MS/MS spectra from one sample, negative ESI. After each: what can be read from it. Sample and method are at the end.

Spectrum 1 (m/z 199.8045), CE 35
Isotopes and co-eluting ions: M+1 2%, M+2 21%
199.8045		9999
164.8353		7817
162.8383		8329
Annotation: Reads as inorganic or metal-containing ion. This scan alone may not settle the call. Retention 3.2 min.

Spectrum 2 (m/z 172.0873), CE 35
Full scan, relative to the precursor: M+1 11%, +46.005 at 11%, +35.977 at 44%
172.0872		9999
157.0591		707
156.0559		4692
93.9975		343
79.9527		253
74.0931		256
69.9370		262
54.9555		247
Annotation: Likely formula C10H11N3 ([M-H]-, ion C10H10N3-). Retention 13.4 min.
Assigned peaks: m/z 172.0872 C10H10N3- precursor; m/z 156.0559 C9H6N3-

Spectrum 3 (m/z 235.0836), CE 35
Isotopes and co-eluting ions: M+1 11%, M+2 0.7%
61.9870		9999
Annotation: Reads as inorganic or metal-containing ion. This scan alone may not settle the call. Retention 2.8 min.

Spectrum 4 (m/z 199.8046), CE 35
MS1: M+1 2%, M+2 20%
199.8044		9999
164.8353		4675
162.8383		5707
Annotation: Reads as inorganic or metal-containing ion. Retention 13.9 min.

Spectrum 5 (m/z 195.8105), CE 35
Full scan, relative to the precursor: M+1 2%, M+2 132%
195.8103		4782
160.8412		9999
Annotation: Reads as inorganic or metal-containing ion. Retention 3.2 min.

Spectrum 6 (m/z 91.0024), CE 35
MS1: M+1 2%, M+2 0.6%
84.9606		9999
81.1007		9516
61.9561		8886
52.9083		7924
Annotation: Reads as inorganic or metal-containing ion. Retention 14.0 min.

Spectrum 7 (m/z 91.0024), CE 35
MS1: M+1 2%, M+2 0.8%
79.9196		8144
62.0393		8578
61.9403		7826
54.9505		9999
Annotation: Reads as inorganic or metal-containing ion. Retention 4.5 min.

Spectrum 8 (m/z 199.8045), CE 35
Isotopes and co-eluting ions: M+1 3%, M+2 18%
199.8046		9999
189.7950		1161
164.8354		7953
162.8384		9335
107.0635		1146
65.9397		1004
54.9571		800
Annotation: Reads as inorganic or metal-containing ion. Retention 13.3 min.

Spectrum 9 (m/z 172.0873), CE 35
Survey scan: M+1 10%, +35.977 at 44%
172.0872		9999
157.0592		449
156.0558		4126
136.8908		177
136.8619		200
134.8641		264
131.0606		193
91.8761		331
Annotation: Tentative composition C10H10N3-. Retention 14.4 min.
Assigned peaks: m/z 172.0872 C10H10N3- precursor; m/z 156.0558 C9H6N3-; m/z 131.0606 C8H7N2-
Chance of each structure for C10H11N3 [M-H]-: 2,4,6-Trimethyl-1,4-dihydropyridine-3,5-dicarbonitrile, CC1=C(C#N)C(C)C(C#N)=C(C)N1 0.12; none of these 0.88

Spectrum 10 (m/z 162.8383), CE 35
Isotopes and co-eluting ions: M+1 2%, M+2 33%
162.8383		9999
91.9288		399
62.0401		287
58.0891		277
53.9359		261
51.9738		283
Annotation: Reads as inorganic or metal-containing ion. Retention 12.5 min.

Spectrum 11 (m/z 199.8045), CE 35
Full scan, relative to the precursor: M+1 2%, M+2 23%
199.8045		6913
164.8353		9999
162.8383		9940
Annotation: Reads as inorganic or metal-containing ion. Retention 14.4 min.

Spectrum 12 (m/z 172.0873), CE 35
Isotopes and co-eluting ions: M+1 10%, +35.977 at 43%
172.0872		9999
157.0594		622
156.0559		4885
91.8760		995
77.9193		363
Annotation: Likely formula C10H11N3 ([M-H]-, ion C10H10N3-). Retention 13.9 min.
Assigned peaks: m/z 172.0872 C10H10N3- precursor; m/z 156.0559 C9H6N3-

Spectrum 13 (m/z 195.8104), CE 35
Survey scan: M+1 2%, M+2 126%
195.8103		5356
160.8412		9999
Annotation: Reads as inorganic or metal-containing ion. Retention 3.8 min.

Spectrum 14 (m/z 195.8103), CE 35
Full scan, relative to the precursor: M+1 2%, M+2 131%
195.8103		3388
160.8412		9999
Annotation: Reads as inorganic or metal-containing ion. Retention 13.2 min.

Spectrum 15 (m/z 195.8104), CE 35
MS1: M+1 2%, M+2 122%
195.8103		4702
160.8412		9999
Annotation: Reads as inorganic or metal-containing ion. Retention 2.8 min.

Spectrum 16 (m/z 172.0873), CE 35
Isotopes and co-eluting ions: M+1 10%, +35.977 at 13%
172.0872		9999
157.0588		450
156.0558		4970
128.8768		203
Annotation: Tentative composition C10H10N3-. Retention 3.5 min.
Assigned peaks: m/z 172.0872 C10H10N3- precursor; m/z 156.0558 C9H6N3-
Chance of each structure for C10H11N3 [M-H]-: 2,4,6-Trimethyl-1,4-dihydropyridine-3,5-dicarbonitrile, CC1=C(C#N)C(C)C(C#N)=C(C)N1 0.12; none of these 0.88

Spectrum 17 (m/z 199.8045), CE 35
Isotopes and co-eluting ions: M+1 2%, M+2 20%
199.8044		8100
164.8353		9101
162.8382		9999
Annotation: Reads as inorganic or metal-containing ion. This scan alone may not settle the call. Retention 3.9 min.

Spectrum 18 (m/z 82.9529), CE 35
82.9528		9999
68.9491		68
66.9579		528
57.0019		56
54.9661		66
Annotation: Reads as inorganic or metal-containing ion. Retention 3.3 min.

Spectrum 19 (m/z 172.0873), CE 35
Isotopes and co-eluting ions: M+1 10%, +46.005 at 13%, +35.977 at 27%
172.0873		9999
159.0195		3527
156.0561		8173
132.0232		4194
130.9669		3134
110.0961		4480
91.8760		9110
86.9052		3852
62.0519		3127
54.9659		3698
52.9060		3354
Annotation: Tentative composition C10H10N3-. This scan alone may not settle the call. Much of the strong signal is not assigned to this ion. Retention 12.5 min.

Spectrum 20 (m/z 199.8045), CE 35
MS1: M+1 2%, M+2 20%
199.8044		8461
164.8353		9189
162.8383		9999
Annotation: Reads as inorganic or metal-containing ion. This scan alone may not settle the call. Retention 2.8 min.

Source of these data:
Instrument: Thermo Q Exactive Orbitrap
Method: HILIC, negative ion mode
Run type: blank
Title: Metabolomic analysis of Axon Regeneration in Xenopus laevis Tectum
Repository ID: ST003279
